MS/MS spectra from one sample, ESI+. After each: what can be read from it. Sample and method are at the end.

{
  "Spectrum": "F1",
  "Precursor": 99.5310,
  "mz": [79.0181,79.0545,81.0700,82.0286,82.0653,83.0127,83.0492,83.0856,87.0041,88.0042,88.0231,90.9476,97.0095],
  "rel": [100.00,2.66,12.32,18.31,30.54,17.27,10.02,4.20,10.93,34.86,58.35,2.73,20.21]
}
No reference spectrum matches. Formula: undetermined. It comes off at 1.2 min.

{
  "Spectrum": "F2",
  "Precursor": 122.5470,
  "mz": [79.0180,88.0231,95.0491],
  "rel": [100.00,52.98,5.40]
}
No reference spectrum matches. Formula: undetermined. It comes off at 1.4 min.

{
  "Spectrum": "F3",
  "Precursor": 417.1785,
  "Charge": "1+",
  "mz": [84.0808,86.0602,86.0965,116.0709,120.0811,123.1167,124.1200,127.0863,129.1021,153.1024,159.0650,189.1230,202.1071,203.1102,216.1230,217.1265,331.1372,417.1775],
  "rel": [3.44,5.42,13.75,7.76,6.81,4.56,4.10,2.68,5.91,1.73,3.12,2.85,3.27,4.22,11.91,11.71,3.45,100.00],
  "assignment": ["C5H10N+","C4H8NO+","C5H12N+","C5H10NO2+","C8H10N+","C9H15+","","C6H11N2O+","C6H13N2O+","C8H13N2O+","C7H11O4+","C8H17N2O3+","C9H16NO4+","","C10H18NO4+","","","C23H26N2NaO4+ (precursor)"]
}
[M+Na]+ of C23H26N2O4; probably Brucine, COc1cc2c(cc1OC)C13CCN4CC5=CCOC6CC(=O)N2C1C6C5CC43 or a near isomer. Another ion of the same compound would help confirm this. Confidence 0.74. It comes off at 2.0 min.

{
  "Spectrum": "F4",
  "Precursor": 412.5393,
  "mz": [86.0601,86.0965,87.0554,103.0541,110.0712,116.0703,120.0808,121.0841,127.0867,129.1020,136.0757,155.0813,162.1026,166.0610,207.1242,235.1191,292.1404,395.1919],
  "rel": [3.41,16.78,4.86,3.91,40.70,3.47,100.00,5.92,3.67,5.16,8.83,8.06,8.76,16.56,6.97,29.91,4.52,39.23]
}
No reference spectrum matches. Formula: undetermined. Low-mass fragments fit 162.1026 C9H12N3+, 136.0757 C8H10NO+, 120.0808 C8H10N+, 110.0712 C5H8N3+, 86.0965 C5H12N+. Commonly read as 120.0808 (phenylalanine immonium), 110.0712 (histidine immonium), 86.0965 (leucine or isoleucine immonium), though other structures fit. It comes off at 2.1 min.

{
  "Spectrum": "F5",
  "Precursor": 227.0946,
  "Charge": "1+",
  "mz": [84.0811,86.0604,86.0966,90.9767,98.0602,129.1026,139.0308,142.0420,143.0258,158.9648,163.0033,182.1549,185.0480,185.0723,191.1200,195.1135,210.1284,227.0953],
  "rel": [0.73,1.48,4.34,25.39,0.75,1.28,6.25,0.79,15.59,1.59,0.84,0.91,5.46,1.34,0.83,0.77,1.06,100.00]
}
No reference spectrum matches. Formula: undetermined. Mass differences fit C3H6 to 185.0480. Low-mass fragments fit 86.0966 C5H12N+, 86.0604 C4H8NO+. Commonly read as 86.0966 (leucine or isoleucine immonium), though other structures fit. It comes off at 2.6 min.

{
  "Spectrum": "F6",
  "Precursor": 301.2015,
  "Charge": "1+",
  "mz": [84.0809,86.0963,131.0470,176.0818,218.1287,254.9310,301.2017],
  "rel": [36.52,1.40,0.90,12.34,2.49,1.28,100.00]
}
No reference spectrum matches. Candidate ion formulas, none certain: C17H25N4O+ 0.61. The first would be C17H24N4O as [M+H]+. Under C17H25N4O+: fragment formulas: 218.1287 C12H16N3O+, 176.0818 C9H10N3O+, 84.0809 C5H10N+. It comes off at 3.1 min.

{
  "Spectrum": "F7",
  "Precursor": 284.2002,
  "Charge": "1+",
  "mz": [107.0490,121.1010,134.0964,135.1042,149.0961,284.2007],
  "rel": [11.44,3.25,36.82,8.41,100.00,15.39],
  "assignment": ["C7H7O+","","C9H12N+","","C10H13O+","C19H26NO+ (precursor)"]
}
Tentatively 2,4,6-trimethyl-N-[(3-propoxyphenyl)methyl]aniline, CCCOc1cccc(CNc2c(C)cc(C)cc2C)c1 or a related isomer (C19H25NO, [M+H]+). Class: Phenol ethers. Confidence 0.51. It comes off at 3.2 min.
Ranked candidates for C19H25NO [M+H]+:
- 0.36 2,4,6-trimethyl-N-[(3-propoxyphenyl)methyl]aniline, CCCOc1cccc(CNc2c(C)cc(C)cc2C)c1
- 0.04 2-ethyl-6-methyl-N-[(3-propoxyphenyl)methyl]aniline, CCCOc1cccc(CNc2c(C)cccc2CC)c1
- 0.60 none of these

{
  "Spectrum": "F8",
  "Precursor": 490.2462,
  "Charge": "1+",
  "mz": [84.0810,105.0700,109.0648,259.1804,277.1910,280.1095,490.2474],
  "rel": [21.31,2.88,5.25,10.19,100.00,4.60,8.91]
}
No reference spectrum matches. Formula: undetermined. Low-mass fragments fit 109.0648 C7H9O+, 84.0810 C5H10N+. Commonly read as 84.0810 (lysine or pipecolate immonium), though other structures fit. It comes off at 4.2 min.

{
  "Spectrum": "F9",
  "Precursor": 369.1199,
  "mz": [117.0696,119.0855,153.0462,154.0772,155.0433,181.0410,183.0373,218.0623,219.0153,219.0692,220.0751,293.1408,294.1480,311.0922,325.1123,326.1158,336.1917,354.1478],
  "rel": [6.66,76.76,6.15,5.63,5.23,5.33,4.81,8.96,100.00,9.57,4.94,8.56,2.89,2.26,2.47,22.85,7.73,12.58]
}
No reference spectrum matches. Formula: undetermined. Low-mass fragments fit 119.0855 C9H11+, 117.0696 C9H9+. It comes off at 5.7 min.

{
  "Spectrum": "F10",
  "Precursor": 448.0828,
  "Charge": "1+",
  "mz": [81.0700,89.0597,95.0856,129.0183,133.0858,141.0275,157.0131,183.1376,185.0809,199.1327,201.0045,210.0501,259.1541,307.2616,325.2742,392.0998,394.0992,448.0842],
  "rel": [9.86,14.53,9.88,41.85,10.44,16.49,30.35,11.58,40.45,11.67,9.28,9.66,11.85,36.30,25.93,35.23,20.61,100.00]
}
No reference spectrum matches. Formula: undetermined. Low-mass fragments fit 95.0856 C7H11+, 89.0597 C4H9O2+, 81.0700 C6H9+. Commonly read as 89.0597 (polyethylene glycol unit), though other structures fit. It comes off at 5.9 min.

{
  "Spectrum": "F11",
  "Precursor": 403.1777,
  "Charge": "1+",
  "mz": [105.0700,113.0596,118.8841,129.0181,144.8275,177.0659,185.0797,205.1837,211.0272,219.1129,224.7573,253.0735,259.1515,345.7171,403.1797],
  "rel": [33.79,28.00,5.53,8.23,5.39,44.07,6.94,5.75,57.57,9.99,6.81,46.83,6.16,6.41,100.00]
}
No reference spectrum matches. Formula: undetermined. Low-mass fragments fit 113.0596 C6H9O2+, 105.0700 C8H9+. It comes off at 6.0 min.

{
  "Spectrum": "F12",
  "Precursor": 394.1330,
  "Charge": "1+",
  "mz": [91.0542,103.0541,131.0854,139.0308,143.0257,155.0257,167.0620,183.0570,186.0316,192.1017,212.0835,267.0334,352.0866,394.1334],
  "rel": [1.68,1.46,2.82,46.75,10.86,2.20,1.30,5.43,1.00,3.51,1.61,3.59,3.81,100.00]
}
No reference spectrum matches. Candidate ion formulas, none certain: C21H26Cl2NO2+ 0.32. Low-mass fragments fit 131.0854 C10H11+. It comes off at 6.8 min.

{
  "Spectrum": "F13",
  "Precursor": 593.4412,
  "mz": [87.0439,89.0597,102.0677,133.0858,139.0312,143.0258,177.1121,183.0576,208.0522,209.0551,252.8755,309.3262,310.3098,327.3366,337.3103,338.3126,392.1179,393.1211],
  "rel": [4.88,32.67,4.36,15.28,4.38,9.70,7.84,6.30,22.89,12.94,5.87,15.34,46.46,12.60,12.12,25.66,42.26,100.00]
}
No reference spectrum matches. Formula: undetermined. Low-mass fragments fit 133.0858 C6H13O3+, 89.0597 C4H9O2+. Commonly read as 133.0858 (polyethylene glycol unit), 89.0597 (polyethylene glycol unit), though other structures fit. It comes off at 7.2 min.

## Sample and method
Organism or sample type: Homo sapiens
Acquired on: Q Exactive
Extract: methanol-water (1:1)
Clinical group: no disease reported
Method: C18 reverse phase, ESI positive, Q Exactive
Material: tooth powder
Title: phase2 1000 teeth
Tags: Teeth, Stains
Repository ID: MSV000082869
